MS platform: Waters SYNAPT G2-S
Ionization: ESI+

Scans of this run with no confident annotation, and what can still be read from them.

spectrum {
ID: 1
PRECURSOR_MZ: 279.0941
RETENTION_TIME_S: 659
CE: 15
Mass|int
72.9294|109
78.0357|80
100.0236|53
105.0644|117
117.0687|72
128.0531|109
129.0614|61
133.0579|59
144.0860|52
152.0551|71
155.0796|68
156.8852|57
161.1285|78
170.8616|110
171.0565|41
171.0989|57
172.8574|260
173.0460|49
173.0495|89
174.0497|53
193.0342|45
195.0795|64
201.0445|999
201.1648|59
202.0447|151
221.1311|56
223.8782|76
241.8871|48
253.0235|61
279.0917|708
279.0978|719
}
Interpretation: Tentatively Triphenylphosphine oxide, O=P(c1ccccc1)(c1ccccc1)c1ccccc1 (C18H15OP, [M+H]+).
Chance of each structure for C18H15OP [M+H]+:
Triphenylphosphine oxide, O=P(c1ccccc1)(c1ccccc1)c1ccccc1, p=0.62
none of these, p=0.38
Peak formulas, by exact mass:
201.0445 C12H10OP+
279.0917 C18H16OP+ precursor

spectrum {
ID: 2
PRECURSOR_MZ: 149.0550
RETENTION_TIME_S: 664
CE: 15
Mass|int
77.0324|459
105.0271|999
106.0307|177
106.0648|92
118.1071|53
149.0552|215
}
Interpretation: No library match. Formula candidates: C4H9N2O4+ (score 0.34, explains 46%).

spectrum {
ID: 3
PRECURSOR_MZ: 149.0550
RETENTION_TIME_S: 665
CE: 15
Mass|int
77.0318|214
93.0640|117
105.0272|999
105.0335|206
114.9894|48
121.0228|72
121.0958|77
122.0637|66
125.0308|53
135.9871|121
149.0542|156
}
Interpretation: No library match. Formula candidates: C4H9N2O4+ (score 0.31, explains 38%).

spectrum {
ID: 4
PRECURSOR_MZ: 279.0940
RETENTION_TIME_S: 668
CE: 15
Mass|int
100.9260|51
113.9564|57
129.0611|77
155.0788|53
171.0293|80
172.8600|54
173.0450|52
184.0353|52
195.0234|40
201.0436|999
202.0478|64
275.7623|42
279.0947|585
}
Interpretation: Tentatively Triphenylphosphine oxide, O=P(c1ccccc1)(c1ccccc1)c1ccccc1 (C18H15OP, [M+H]+).
Chance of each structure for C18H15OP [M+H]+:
Triphenylphosphine oxide, O=P(c1ccccc1)(c1ccccc1)c1ccccc1, p=0.62
none of these, p=0.38
Peak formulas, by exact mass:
201.0436 C12H10OP+
279.0947 C18H16OP+ precursor

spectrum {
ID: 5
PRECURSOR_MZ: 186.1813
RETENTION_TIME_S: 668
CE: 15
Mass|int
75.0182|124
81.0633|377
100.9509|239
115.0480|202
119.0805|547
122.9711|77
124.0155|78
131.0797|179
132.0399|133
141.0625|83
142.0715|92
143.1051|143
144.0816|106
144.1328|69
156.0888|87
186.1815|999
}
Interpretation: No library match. No confident formula. Losses from the precursor: C3H6 to 144.1328.

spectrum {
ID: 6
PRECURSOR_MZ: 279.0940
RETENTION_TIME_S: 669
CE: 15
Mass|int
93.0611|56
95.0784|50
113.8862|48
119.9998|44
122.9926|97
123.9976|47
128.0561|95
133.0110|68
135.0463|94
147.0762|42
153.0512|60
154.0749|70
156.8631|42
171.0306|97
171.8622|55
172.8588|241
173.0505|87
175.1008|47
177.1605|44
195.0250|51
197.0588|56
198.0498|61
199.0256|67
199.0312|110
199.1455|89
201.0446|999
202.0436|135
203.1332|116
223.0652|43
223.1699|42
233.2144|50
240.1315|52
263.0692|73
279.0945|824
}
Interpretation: Tentatively Triphenylphosphine oxide, O=P(c1ccccc1)(c1ccccc1)c1ccccc1 (C18H15OP, [M+H]+).
Chance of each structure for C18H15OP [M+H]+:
Triphenylphosphine oxide, O=P(c1ccccc1)(c1ccccc1)c1ccccc1, p=0.62
none of these, p=0.38
Peak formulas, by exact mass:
199.0312 C12H8OP+
201.0446 C12H10OP+
279.0945 C18H16OP+ precursor

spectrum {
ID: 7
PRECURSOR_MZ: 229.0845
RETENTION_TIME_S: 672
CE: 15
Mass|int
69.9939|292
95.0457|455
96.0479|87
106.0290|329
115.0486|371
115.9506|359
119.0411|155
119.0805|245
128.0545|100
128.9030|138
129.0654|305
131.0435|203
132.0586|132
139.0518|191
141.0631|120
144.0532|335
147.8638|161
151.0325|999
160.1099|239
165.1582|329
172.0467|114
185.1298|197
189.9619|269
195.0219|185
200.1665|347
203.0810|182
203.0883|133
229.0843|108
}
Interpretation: The ion is C14H13O3+. A better scan would help confirm this. Much of the strong signal is not assigned to this ion.

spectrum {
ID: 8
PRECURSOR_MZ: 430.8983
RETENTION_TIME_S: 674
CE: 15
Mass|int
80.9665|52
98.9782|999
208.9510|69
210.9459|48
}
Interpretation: Likely inorganic or metal-containing ion.

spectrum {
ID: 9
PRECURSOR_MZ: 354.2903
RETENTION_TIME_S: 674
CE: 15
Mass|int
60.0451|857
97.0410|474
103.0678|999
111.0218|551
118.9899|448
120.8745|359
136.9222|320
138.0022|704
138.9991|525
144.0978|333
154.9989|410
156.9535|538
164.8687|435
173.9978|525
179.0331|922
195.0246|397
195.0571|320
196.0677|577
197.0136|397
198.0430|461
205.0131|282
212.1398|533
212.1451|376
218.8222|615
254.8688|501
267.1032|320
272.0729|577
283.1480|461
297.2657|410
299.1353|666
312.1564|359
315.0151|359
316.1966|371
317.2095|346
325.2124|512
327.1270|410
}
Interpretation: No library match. No confident formula.

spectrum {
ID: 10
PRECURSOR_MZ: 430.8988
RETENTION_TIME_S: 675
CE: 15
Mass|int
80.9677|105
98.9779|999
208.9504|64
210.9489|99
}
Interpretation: Likely inorganic or metal-containing ion.

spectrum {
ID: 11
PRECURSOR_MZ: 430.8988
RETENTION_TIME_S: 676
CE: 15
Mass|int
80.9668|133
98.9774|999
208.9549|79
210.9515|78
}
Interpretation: Likely inorganic or metal-containing ion.

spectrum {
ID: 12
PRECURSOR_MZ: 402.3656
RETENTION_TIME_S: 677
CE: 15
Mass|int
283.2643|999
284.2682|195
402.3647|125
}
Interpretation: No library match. Formula candidates: C22H48N3O3+ (score 0.12, explains 49%).

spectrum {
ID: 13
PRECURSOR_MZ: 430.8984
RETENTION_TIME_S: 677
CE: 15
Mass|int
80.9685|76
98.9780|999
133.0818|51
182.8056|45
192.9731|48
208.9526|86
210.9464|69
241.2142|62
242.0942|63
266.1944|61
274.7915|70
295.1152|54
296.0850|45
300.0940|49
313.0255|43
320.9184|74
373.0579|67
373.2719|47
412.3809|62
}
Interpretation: Likely inorganic or metal-containing ion. A better scan would help confirm this.

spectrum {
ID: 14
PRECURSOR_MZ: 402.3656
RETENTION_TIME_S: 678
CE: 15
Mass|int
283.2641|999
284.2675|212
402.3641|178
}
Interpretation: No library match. Formula candidates: C22H48N3O3+ (score 0.12, explains 54%).

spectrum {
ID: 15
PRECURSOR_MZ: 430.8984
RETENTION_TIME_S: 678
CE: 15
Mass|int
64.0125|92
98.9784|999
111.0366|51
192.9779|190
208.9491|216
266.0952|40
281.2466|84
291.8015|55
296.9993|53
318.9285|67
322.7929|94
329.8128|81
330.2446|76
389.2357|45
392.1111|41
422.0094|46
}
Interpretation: Likely inorganic or metal-containing ion. A better scan would help confirm this.

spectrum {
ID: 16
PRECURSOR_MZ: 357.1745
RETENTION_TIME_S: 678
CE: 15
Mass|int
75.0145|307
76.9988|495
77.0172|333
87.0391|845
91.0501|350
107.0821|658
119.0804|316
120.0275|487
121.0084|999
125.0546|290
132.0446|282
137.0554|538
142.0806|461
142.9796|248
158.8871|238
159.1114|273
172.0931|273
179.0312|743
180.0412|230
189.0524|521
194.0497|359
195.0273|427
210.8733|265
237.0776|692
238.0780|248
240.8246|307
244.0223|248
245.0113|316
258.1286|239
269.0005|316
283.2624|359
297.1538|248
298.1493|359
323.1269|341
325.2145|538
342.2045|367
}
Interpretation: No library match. No confident formula. Losses from the precursor: C2H4O2 to 297.1538.
